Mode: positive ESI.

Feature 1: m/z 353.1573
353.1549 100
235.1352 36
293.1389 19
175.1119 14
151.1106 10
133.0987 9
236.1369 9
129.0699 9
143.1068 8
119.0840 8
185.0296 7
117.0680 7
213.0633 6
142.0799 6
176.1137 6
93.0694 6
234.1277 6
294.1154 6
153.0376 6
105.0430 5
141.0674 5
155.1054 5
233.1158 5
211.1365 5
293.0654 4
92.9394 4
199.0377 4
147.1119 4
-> Ion formula probably C16H26NaO7+. This scan alone may not settle the call. RT = 175 s

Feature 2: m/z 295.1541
235.1331 100 C14H19O3+ (loss of C2H4O2)
175.1105 54 C12H15O+
236.1387 32
151.1183 27
133.0995 24
212.1389 19
293.1388 19
109.0656 16 C7H9O+
157.0980 16
135.1173 15 C10H15+
215.1236 15
109.9742 14
131.0854 13 C10H11+
171.0077 13
234.1154 13
147.1191 13
149.0384 13
95.0482 13 C6H7O+
117.0687 13 C9H9+
119.0837 12
176.1203 12 C12H16O+•
133.0589 11
93.0703 10 C7H9+
120.0441 10
138.0615 10
129.0685 9
269.1546 9
247.1976 8
-> C16H23O5+; most likely C16H22O5 as [M+H]+. No structure assigned. RT = 176 s

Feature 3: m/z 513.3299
143.1074 100 C8H15O2+
89.0601 17 C4H9O2+
133.0869 11 C6H13O3+
177.1142 6
99.0822 5
144.1116 4
511.2229 3
275.1907 3
87.0437 3
102.0692 2
113.0616 1
80.0553 1
145.1097 1
115.0747 1
-> Tentatively CCCCCC(=O)OCCOCCOCCOCCOCCOCCOCCOCCOCCO (C24H48O11, [M+H]+). RT = 177 s.
Candidates for C24H48O11 [M+H]+, with the chance of each: CCCCCC(=O)OCCOCCOCCOCCOCCOCCOCCOCCOCCO, p=0.57; something else, p=0.43

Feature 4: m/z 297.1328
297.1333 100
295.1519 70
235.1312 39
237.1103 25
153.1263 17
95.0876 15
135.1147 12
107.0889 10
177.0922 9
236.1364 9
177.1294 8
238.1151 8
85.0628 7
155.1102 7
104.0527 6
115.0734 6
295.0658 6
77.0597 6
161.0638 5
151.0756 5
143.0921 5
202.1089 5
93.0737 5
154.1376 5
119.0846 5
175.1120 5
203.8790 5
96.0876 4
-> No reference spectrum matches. No formula scored well. Losses from the precursor: C2H4O2 to 237.1103. Fragments with one fitting formula: 143.0921 C5H11N4O+, 77.0597 C3H9O2+. RT = 178 s

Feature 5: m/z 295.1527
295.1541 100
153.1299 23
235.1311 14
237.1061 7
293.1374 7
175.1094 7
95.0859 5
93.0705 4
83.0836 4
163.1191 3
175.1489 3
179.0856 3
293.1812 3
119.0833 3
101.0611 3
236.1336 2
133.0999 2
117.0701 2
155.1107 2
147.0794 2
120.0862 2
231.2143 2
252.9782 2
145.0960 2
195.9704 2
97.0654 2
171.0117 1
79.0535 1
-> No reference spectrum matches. No formula scored well. Losses from the precursor: C2H4O2 to 235.1311, C6H10O5 to 133.0999. Fragments with one fitting formula: 145.0960 C6H13N2O2+, 117.0701 C9H9+, 97.0654 C6H9O+, 95.0859 C7H11+, 93.0705 C7H9+, 79.0535 C6H7+. RT = 179 s

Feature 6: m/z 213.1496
153.1282 100 C10H17O+ (loss of C2H4O2)
95.0846 64 C7H11+
135.1155 37
93.0708 21 C7H9+
213.1474 20 C12H21O3+ (precursor)
107.0863 18 C8H11+
171.1402 16
152.1151 15
97.0627 11
154.1341 11
109.1010 10 C8H13+
95.1165 10
87.0817 8
159.0953 8
84.9371 8
161.1360 7
149.9208 7
83.0859 6 C6H11+
113.0967 6 C7H13O+
116.9861 6
119.0582 6
85.0660 5
111.0798 5 C7H11O+
83.0483 5 C5H7O+
95.0603 5
97.1004 5 C7H13+
167.9885 3
-> The ion is C12H21O3+. This scan alone may not settle the call. RT = 180 s

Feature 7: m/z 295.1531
295.1534 100 C14H24NaO5+ (precursor)
235.1313 28 C12H20NaO3+ (loss of C2H4O2)
153.1282 14 C10H17O+
175.1146 9
95.0856 8 C7H11+
293.1278 7
213.1472 7
236.1420 5 C14H20O3+•
214.1555 5
237.1144 5
123.1166 4 C9H15+
189.1512 4
109.0981 3
93.0701 3 C7H9+
211.2062 3
121.0629 3 C6H10NaO+
172.1360 3
165.0410 3
209.1171 3 C12H17O3+ (loss of C2H7NaO2)
151.1098 3 C8H16NaO+
178.9911 3
155.0842 3
203.1403 3 C12H20NaO+ (loss of C2H4O4)
243.0089 3
177.0927 3
95.0472 2 C4H8NaO+
173.1020 2
124.1221 2
-> Ion formula probably C14H24NaO5+. This scan alone may not settle the call. RT = 180 s.
Candidates for C14H24O5 [M+Na]+, with the chance of each: CC(=O)OC1CC(C(C)(C)O)C(OC(C)=O)CC1C, p=0.11; something else, p=0.89

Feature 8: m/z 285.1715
107.0858 100 C8H11+
165.1310 56
147.1161 36 C11H15+
95.0861 34 C7H11+
123.0808 31 C8H11O+
225.1533 28
123.1159 26 C9H15+
81.0706 21 C6H9+
133.0853 18 C6H13O3+
166.1331 18
243.1559 17
93.0717 13
119.0835 13
231.0908 11
129.0105 11
253.8927 11
105.0617 10
120.0884 10
202.1107 10
79.0544 10 C6H7+
97.0657 10 C6H9O+
183.1357 10
185.0432 10 C8H9O5+
109.0761 10
195.1202 10
108.0578 9
129.1067 9
267.1518 8
-> C15H25O5+; most likely C15H24O5 as [M+H]+. No structure assigned. This scan alone may not settle the call. RT = 180 s.
Candidates for C15H24O5 [M+H]+, with the chance of each: CC(=O)OCC1C2OC(C(C)C2C)C1(C)COC(C)=O, p=0.06; CC(=O)OCCC12OC1(C)CC(OC(C)=O)CC2(C)C, p=0.05; CC(=O)OCCC(=O)C1(C)CC(OC(C)=O)CC1(C)C, p=0.05; C=CCC1OC(COC(C)=O)C(OC(C)=O)C(C)C1C, p=0.04; something else, p=0.80

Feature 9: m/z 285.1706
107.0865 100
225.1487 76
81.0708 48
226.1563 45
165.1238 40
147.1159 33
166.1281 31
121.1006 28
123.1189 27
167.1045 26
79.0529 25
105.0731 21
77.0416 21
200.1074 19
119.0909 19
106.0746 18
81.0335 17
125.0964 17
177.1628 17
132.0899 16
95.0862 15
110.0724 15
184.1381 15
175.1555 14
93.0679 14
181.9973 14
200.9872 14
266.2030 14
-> Ion formula probably C15H25O5+. RT = 181 s

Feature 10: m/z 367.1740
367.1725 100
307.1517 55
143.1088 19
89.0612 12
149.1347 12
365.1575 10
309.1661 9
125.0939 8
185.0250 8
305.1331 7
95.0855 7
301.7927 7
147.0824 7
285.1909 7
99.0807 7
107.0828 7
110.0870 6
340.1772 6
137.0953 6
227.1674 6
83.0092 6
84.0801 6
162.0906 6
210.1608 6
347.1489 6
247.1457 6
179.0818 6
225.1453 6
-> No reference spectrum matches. No formula scored well. Losses from the precursor: C2H4O2 to 307.1517. Fragments with one fitting formula: 99.0807 C6H11O+, 95.0855 C7H11+, 84.0801 C5H10N+. RT = 182 s

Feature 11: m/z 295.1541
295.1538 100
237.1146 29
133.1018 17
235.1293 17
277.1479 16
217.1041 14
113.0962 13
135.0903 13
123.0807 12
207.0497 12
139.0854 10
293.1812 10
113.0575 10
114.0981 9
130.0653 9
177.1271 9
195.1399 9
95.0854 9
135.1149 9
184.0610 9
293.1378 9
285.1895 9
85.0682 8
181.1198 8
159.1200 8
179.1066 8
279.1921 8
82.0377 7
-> The ion is C16H23O5+. This scan alone may not settle the call. RT = 182 s

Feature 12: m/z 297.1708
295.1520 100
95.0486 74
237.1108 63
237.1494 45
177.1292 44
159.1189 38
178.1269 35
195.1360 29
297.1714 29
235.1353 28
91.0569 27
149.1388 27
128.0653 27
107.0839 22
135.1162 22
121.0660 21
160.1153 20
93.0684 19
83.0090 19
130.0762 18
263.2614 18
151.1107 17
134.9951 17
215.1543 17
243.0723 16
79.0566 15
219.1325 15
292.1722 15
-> Ion formula probably C16H25O5+. This scan alone may not settle the call. RT = 182 s

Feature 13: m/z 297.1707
95.0488 100 C6H7O+
295.1556 96
177.1266 74 C12H17O+
119.0885 73
237.1480 52 C14H21O3+ (loss of C2H4O2)
135.1157 51 C10H15+
237.1110 47 C13H17O4+ (loss of C3H8O)
159.1178 43
91.0532 40 C7H7+
93.0701 37 C7H9+
135.0801 36 C9H11O+
105.0700 32 C8H9+
235.1322 31 C14H19O3+ (loss of C2H6O2)
121.0996 30
149.1313 30 C11H17+
297.1710 30 C16H25O5+ (precursor)
117.0703 29 C9H9+
133.0976 25
87.0445 23 C4H7O2+
96.0897 23
83.0483 20 C5H7O+
238.1476 20
131.0851 19 C10H11+
178.1348 18 C12H18O+•
79.0508 18
279.2087 16
195.1333 16
201.1678 15
-> Ion formula probably C16H25O5+. RT = 183 s

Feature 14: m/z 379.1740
379.1725 100 C18H28NaO7+ (precursor)
319.1506 25 C16H24NaO5+ (loss of C2H4O2)
119.0852 11 C9H11+
259.1336 10 C16H19O3+
320.1541 9
135.1176 9 C10H15+
93.0674 7
297.1727 6
177.1257 5 C10H18NaO+
122.1067 5
97.0663 4
372.8514 4
95.0878 4
131.0679 4
109.0688 3
159.1163 3 C12H15+
237.0994 3
102.0678 3
317.1338 3 C16H22NaO5+ (loss of C2H6O2)
199.1347 3
171.1184 3
228.2089 3
145.1016 3 C11H13+
160.1259 3
259.0714 3
317.2492 3
163.1426 3
233.0642 3
-> C18H28NaO7+; most likely C18H28O7 as [M+Na]+. No structure assigned. Likely class: Carboxylic acids and derivatives. This scan alone may not settle the call. RT = 184 s

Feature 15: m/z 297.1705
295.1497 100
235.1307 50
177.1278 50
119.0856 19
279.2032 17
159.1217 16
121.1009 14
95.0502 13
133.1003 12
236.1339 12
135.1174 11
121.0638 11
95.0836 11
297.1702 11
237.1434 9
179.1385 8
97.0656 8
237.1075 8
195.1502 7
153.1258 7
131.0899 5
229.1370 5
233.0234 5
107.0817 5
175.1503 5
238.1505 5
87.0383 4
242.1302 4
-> Ion formula probably C16H25O5+. This scan alone may not settle the call. RT = 185 s

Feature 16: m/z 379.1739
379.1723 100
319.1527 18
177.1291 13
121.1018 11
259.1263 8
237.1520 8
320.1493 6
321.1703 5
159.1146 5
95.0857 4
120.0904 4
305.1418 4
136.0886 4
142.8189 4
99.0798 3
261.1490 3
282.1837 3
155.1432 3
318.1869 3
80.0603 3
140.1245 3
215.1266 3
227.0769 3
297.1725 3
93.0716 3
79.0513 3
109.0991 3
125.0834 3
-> Ion formula probably C18H28NaO7+. This scan alone may not settle the call. RT = 185 s

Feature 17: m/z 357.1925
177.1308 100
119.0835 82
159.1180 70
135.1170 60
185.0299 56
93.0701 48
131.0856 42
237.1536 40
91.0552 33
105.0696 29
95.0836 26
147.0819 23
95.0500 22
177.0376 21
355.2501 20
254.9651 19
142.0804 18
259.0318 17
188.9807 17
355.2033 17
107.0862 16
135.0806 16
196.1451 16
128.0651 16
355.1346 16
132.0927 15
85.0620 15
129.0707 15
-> Ion formula probably C18H29O7+. This scan alone may not settle the call. Much of the strong signal is not assigned to this ion. RT = 185 s

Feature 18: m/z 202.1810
202.1802 100 C11H24NO2+ (precursor)
174.1852 43 C10H24NO+ (loss of CO)
184.1719 11
83.0839 2
170.1552 1
175.1825 1
156.1741 1
130.1615 1
138.9583 1
183.1810 1
-> C11H24NO2+; most likely C11H23NO2 as [M+H]+. No structure assigned. This scan alone may not settle the call. RT = 186 s

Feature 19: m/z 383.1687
383.1679 100 C17H28NaO8+ (precursor)
381.1902 40
323.1460 27 C15H24NaO6+ (loss of C2H4O2)
321.1663 18 C16H26NaO5+ (loss of CH2O3)
121.1023 13
93.0698 12 C7H9+
79.0539 6 C6H7+
263.1228 4
301.1681 3
105.0469 3
324.1594 2
261.1421 2
81.0699 2 C6H9+
105.0665 2
125.0315 2
110.1289 2
119.0857 2 C9H11+
322.1772 2
133.1010 2 C10H13+
202.1795 2
91.0556 2
289.2102 2
79.0398 2 C2H7O3+
323.0984 2
193.0546 2
163.0830 2
203.1113 1
111.0800 1
-> C17H28NaO8+; most likely C17H28O8 as [M+Na]+. No structure assigned. Likely class: Carboxylic acids and derivatives. RT = 186 s.
Candidates for C17H28O8 [M+Na]+, with the chance of each: 4,6,8-triacetyloxynonan-2-yl acetate, CC(=O)OC(C)CC(CC(CC(C)OC(C)=O)OC(C)=O)OC(C)=O, p=0.25; [5-acetyloxy-3,3-bis(2-acetyloxyethyl)pentyl] acetate, CC(=O)OCCC(CCOC(C)=O)(CCOC(C)=O)CCOC(C)=O, p=0.23; [(2R,3R,4R,5S)-3,4,5-triacetyloxynonan-2-yl] acetate, CCCCC(OC(C)=O)C(OC(C)=O)C(OC(C)=O)C(C)OC(C)=O, p=0.08; something else, p=0.44

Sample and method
Species: Homo sapiens
Acquired on: maXis
Material: feces (swab extract)
Method: RP C18 LC-MS/MS positive, maXis qTOF
Extract: 90% ethanol
Project: AMG 500 antibiotics 09222016
